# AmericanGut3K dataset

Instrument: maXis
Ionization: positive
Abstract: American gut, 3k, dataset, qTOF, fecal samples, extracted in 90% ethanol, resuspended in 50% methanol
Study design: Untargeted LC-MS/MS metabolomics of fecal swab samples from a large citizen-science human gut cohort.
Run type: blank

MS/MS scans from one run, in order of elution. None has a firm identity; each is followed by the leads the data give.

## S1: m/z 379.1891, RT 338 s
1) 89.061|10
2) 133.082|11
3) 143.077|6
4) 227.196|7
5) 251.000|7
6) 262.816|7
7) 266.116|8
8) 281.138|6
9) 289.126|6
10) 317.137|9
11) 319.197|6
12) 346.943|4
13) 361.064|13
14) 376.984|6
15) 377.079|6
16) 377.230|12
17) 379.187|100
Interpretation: Ion formula probably C22H28NaO4+. A better scan would help confirm this.

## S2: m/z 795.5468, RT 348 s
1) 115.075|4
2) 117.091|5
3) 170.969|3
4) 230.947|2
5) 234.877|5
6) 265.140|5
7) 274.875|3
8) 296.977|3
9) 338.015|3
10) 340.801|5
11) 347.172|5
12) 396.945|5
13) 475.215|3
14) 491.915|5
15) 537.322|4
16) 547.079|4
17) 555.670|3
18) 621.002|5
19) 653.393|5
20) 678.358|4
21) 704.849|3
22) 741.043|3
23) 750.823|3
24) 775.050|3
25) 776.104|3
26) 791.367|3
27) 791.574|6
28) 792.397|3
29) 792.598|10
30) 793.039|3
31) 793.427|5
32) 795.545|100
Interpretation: Ion formula probably C39H80NaO14+. This ion alone may not settle the call.

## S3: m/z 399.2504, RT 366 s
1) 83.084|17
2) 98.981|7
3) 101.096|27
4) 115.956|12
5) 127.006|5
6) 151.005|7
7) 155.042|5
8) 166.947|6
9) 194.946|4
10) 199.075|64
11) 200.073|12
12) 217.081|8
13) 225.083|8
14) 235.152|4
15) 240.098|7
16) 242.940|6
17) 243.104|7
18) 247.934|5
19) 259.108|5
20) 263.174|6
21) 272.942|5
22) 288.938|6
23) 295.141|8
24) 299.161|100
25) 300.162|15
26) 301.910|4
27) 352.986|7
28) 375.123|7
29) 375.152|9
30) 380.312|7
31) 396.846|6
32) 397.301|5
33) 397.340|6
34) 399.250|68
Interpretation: [M+H]+ of C18H39O7P; best candidate, uncertain: Tri(butoxyethyl)phosphate, CCCCOCCOP(=O)(OCCOCCCC)OCCOCCCC. A better scan would help confirm this. Confidence 0.54.
Chance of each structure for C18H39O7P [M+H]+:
67% Tri(butoxyethyl)phosphate, CCCCOCCOP(=O)(OCCOCCCC)OCCOCCCC
6% tris[1-(2-methylpropoxy)ethyl] phosphate, CC(C)COC(C)OP(=O)(OC(C)OCC(C)C)OC(C)OCC(C)C
27% not listed
Peaks:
101.096 = C6H13O+
299.161 = C12H28O6P+ loss of C6H12O
399.250 = C18H40O7P+ (precursor)

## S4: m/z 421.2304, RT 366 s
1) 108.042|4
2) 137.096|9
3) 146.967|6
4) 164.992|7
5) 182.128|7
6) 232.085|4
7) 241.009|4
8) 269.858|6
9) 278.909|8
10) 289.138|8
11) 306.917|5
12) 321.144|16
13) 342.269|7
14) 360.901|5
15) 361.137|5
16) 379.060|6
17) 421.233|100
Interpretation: The ion is C18H39NaO7P+. A better scan would help confirm this.

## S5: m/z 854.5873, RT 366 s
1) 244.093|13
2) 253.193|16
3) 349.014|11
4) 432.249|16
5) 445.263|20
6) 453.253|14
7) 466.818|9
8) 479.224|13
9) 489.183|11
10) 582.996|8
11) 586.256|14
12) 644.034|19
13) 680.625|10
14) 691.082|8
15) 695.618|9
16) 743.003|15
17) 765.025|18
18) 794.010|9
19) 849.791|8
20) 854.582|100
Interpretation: Ion formula probably C43H84NO15+. A better scan would help confirm this.

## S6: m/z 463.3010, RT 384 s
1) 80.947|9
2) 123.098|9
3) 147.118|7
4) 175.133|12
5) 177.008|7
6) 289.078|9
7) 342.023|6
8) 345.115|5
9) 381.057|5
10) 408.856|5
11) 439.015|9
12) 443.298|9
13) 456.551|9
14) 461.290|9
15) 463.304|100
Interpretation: Ion formula probably C25H44NaO6+. This ion alone may not settle the call.

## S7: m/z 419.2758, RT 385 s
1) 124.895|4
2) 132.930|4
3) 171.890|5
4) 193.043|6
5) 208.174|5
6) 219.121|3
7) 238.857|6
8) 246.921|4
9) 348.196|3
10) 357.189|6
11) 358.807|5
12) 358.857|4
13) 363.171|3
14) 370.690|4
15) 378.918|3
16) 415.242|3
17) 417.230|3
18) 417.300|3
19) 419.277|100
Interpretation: Ion formula probably C23H40NaO5+. This ion alone may not settle the call.

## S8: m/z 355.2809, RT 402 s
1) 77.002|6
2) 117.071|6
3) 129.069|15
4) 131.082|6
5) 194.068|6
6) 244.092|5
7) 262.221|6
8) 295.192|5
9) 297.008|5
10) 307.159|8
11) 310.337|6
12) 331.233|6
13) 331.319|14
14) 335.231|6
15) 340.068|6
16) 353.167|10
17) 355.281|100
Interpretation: Ion formula probably C19H40NaO4+. This ion alone may not settle the call.

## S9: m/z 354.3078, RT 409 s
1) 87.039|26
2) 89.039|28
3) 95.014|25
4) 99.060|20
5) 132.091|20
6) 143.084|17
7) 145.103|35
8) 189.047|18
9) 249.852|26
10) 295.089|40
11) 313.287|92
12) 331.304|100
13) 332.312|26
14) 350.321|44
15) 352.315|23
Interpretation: Small ions: 95.014 C5H3O2+, 89.039 C7H5+.

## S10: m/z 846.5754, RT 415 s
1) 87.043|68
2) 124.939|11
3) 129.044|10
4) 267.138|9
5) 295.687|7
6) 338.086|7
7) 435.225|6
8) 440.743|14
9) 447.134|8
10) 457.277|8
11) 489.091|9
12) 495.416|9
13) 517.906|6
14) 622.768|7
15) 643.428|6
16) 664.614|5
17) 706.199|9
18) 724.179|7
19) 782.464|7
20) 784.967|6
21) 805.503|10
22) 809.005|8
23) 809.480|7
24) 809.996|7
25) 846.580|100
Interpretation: Small ions: 129.044 C8H5N2+, 87.043 C4H7O2+.

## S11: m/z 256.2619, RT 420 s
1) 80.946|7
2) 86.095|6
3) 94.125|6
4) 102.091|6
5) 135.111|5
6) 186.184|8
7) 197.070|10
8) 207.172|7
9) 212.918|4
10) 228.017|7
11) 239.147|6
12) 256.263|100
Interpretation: The ion is C16H34NO+. A better scan would help confirm this.

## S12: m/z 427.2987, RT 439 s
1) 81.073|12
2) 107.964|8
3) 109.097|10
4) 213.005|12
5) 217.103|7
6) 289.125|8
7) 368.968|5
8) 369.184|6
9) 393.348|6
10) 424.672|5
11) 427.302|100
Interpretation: Ion formula probably C31H39O+.

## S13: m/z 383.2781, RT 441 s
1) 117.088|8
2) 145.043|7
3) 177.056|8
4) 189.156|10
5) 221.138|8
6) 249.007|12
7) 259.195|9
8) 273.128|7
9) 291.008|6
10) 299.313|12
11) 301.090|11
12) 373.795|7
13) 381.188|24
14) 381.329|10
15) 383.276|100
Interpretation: Ion formula probably C22H39O5+. A better scan would help confirm this.

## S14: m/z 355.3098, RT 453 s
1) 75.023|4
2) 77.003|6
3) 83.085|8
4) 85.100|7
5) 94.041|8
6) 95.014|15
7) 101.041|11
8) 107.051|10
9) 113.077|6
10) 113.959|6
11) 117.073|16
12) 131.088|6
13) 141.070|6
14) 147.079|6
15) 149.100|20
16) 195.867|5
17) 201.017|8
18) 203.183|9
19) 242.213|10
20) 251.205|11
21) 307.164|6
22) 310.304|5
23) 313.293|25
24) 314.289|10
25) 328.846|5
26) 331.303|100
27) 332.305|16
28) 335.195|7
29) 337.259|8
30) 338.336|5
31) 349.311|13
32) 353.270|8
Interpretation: Small ions: 141.070 C11H9+, 83.085 C6H11+.

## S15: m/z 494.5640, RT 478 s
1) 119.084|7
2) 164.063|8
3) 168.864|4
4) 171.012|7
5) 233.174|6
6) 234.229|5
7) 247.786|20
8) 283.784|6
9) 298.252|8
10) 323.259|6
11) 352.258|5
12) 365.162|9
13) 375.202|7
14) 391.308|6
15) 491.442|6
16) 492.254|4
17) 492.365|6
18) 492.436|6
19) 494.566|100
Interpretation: Ion formula probably C34H72N+. A better scan would help confirm this.

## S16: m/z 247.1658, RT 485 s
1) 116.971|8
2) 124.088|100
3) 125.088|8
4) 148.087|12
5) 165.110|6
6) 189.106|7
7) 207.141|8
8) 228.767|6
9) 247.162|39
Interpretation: Ion formula probably C12H19N6+. A better scan would help confirm this. Confidence 0.78.
Peaks:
124.088 = C6H10N3+ loss of C6H9N3
148.087 = C8H10N3+ loss of C4H9N3
